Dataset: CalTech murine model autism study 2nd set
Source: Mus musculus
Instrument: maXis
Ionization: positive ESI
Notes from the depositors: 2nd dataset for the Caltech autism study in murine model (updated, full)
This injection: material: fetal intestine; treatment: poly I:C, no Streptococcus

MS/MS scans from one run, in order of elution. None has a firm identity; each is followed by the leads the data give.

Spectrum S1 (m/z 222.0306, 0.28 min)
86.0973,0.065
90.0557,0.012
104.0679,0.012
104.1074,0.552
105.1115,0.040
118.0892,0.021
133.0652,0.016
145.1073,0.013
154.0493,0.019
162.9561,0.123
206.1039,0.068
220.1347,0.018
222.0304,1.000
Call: Likely Phosphocholine, C[N+](C)(C)CCOP(=O)([O-])O (C5H14NO4P, [M+K]+). Likely class: Organic phosphoric acids and derivatives. (p = 0.77).
Structure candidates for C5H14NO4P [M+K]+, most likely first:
  Phosphocholine, C[N+](C)(C)CCOP(=O)([O-])O (77%)
  none of these (23%)

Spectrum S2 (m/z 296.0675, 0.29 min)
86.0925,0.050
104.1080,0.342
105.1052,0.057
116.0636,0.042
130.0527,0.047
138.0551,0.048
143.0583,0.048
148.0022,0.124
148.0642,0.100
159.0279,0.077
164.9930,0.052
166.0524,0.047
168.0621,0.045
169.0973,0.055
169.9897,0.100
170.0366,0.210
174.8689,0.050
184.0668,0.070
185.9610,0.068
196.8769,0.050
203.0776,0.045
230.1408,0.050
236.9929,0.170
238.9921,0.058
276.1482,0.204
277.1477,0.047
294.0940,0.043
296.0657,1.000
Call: Best ion formula, uncertain: C8H20KNO6P+. A better scan would help confirm this.

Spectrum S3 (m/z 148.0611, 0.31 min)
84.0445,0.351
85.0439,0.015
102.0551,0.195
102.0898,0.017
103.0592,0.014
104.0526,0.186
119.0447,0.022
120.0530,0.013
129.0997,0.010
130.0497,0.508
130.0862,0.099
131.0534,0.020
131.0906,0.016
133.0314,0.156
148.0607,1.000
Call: Tentatively glutamic acid, NC(CCC(=O)O)C(=O)O (C5H9NO4, [M+H]+). A better scan would help confirm this. (p = 0.61).
Structure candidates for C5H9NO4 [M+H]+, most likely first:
  glutamic acid, NC(CCC(=O)O)C(=O)O (61%)
  none of these (39%)

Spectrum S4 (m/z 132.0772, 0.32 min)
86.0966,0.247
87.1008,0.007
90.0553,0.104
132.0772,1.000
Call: The ion is C4H10N3O2+.

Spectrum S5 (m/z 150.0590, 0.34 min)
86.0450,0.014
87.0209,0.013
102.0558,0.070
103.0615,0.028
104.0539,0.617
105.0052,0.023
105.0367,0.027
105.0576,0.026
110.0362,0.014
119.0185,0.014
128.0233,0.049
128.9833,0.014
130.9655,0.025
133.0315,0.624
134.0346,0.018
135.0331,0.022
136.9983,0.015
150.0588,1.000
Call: Likely Methionine, CSCCC(N)C(=O)O (C5H11NO2S, [M+H]+). Likely class: Carboxylic acids and derivatives. A better scan would help confirm this. (p = 0.78).
Structure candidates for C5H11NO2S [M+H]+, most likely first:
  Methionine, CSCCC(N)C(=O)O (78%)
  none of these (22%)

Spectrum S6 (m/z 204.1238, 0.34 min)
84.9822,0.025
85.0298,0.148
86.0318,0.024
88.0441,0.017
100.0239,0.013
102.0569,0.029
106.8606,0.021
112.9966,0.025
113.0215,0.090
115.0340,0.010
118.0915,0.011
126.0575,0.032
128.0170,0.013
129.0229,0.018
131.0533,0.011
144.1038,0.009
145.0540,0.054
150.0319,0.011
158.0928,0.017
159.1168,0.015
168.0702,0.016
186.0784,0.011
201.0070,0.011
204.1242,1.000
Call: The ion is C9H18NO4+.

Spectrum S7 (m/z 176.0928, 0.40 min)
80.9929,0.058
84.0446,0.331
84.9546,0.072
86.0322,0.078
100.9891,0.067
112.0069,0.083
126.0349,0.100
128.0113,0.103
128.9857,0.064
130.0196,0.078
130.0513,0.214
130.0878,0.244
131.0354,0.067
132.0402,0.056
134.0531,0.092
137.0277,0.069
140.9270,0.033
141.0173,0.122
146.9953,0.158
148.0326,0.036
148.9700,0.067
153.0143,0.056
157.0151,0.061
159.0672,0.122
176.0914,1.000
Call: The ion is C7H14NO4+. A better scan would help confirm this.

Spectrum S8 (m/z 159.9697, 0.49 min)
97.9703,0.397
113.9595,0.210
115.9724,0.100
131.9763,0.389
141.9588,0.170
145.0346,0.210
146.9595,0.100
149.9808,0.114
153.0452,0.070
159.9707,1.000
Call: Reads as inorganic or metal-containing ion. (p = 0.65)
